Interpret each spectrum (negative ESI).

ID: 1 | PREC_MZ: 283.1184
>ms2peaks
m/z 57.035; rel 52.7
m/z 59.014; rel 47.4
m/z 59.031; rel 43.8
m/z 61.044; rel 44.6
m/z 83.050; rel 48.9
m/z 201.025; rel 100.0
Ion formula C14H19O6-; adduct and structure open. This scan alone may not settle the call. The spectrum may be mixed. It comes off at 2.3 min. Energy setting: 30.

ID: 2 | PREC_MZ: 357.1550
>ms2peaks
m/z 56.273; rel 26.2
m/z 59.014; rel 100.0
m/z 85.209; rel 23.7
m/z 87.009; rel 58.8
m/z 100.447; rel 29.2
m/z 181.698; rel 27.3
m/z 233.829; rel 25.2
Ion formula C17H25O8-; adduct and structure open. The spectrum may be mixed. It comes off at 2.3 min. Energy setting: 30.
Annotated peaks: 59.014 = C2H3O2-; 87.009 = C3H3O3-

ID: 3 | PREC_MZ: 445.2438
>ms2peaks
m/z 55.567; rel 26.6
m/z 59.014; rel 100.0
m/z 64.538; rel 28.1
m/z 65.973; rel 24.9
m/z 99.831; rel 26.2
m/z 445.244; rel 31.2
Ion formula probably C22H37O9-. This scan alone may not settle the call. The spectrum may be mixed. It comes off at 2.3 min. Energy setting: 30.

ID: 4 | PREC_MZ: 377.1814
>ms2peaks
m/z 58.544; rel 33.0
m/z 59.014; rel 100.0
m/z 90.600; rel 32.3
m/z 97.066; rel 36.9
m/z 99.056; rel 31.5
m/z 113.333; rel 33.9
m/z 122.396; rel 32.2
Ion formula probably C17H29O9-. Much of the strong signal is not assigned to this ion. It comes off at 2.3 min. Energy setting: 30.

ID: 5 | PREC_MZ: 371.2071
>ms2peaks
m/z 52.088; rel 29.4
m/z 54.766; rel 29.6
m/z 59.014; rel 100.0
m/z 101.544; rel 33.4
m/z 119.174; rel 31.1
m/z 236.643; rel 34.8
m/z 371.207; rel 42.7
Ion formula C19H31O7-; adduct and structure open. This scan alone may not settle the call. Much of the strong signal is not assigned to this ion. The spectrum may be mixed. It comes off at 2.3 min. Energy setting: 30.

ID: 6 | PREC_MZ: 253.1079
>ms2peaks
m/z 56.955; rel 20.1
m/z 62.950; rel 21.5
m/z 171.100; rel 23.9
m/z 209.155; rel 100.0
Ion formula probably C13H17O5-. This ion alone may not settle the call. The spectrum may be mixed. It comes off at 2.3 min. Energy setting: 30.

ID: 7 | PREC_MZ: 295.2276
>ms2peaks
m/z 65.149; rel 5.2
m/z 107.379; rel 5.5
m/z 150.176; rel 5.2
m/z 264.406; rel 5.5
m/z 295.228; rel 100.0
Ion formula probably C18H31O3-. This scan alone may not settle the call. It comes off at 2.3 min. Energy setting: 30.

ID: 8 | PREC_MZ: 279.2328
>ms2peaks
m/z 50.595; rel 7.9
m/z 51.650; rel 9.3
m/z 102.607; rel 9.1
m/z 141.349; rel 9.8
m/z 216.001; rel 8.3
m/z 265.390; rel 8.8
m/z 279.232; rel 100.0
Ion formula probably C18H31O2-. This ion alone may not settle the call. It comes off at 2.3 min. Energy setting: 30.

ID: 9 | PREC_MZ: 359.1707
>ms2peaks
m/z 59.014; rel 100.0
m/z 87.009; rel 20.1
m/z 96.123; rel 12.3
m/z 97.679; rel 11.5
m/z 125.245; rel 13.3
Ion formula C17H27O8-; adduct and structure open. It comes off at 2.3 min. Energy setting: 30.
Annotated peaks: 59.014 = C2H3O2-; 87.009 = C3H3O3-

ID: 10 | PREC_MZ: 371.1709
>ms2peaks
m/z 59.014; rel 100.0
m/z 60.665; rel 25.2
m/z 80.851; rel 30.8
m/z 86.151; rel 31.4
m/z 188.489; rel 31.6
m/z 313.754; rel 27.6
Ion formula C18H27O8-; adduct and structure open. This scan alone may not settle the call. Much of the strong signal is not assigned to this ion. The spectrum may be mixed. It comes off at 2.4 min. Energy setting: 30.

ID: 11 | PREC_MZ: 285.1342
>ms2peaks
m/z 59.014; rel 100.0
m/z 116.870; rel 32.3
Ion formula probably C14H21O6-. This scan alone may not settle the call. The spectrum may be mixed. It comes off at 2.4 min. Energy setting: 30.
Annotated peaks: 59.014 = C2H3O2-

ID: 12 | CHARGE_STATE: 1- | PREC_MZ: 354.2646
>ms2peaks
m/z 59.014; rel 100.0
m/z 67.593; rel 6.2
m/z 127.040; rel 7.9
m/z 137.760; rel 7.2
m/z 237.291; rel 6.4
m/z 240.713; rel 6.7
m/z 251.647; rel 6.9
Ion formula probably C20H36NO4-. It comes off at 2.4 min. Energy setting: 30.
Annotated peaks: 59.014 = C2H3O2-; 127.040 = C6H7O3-

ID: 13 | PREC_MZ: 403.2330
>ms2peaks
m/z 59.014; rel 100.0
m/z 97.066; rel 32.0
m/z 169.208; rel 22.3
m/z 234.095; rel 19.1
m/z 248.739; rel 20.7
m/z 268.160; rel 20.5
Ion formula probably C20H35O8-. The spectrum may be mixed. It comes off at 2.4 min. Energy setting: 30.
Annotated peaks: 59.014 = C2H3O2-; 97.066 = C6H9O-

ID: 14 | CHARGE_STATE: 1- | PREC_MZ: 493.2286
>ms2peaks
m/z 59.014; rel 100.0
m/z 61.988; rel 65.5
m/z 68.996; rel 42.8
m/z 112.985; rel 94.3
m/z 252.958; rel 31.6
Ion formula C22H37O12-; adduct and structure open. This ion alone may not settle the call. Much of the strong signal is not assigned to this ion. The spectrum may be mixed. It comes off at 2.4 min. Energy setting: 30.

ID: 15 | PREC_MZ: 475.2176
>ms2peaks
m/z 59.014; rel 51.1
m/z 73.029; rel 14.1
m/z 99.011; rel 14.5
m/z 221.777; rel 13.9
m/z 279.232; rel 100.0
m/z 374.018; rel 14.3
Ion formula probably C22H35O11-. This ion alone may not settle the call. The spectrum may be mixed. It comes off at 2.4 min. Energy setting: 30.
Annotated peaks: 59.014 = C2H3O2-; 73.029 = C3H5O2-; 279.232 = C18H31O2-

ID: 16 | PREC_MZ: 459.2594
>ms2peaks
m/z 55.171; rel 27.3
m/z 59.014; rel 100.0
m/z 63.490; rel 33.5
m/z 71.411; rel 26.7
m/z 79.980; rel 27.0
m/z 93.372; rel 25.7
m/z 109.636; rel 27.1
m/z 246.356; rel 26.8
Ion formula probably C23H39O9-. This scan alone may not settle the call. Much of the strong signal is not assigned to this ion. The spectrum may be mixed. It comes off at 2.4 min. Energy setting: 30.

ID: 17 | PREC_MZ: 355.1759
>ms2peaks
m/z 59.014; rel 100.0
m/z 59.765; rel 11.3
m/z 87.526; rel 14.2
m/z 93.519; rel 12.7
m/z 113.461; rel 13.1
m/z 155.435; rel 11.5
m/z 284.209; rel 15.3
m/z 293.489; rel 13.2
Ion formula probably C18H27O7-. This scan alone may not settle the call. The spectrum may be mixed. It comes off at 2.4 min. Energy setting: 30.
Annotated peaks: 59.014 = C2H3O2-

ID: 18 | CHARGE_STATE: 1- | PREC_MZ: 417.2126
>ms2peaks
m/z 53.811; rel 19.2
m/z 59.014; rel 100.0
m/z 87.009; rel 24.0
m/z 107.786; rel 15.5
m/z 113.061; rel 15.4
Ion formula C20H33O9-; adduct and structure open. It comes off at 2.4 min. Energy setting: 30.
Annotated peaks: 59.014 = C2H3O2-; 87.009 = C3H3O3-; 113.061 = C6H9O2-

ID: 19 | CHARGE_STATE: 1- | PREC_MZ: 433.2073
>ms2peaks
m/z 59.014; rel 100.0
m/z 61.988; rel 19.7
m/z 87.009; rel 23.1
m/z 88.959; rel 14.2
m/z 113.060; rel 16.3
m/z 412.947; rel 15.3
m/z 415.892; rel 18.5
Ion formula probably C20H33O10-. This scan alone may not settle the call. The spectrum may be mixed. It comes off at 2.4 min. Energy setting: 30.
Annotated peaks: 59.014 = C2H3O2-; 87.009 = C3H3O3-; 113.060 = C6H9O2-

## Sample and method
Organism: Caenorhabditis elegans
Mass spectrometer: Thermo Orbitrap ID-X Tribrid
Material: whole worms (day 1 adults)
Method: negative mode lipidomics, C18
Time: day 1 adult
Medium: NGM plates with OP50, 51 mM NaCl
Genotype: wild type
Run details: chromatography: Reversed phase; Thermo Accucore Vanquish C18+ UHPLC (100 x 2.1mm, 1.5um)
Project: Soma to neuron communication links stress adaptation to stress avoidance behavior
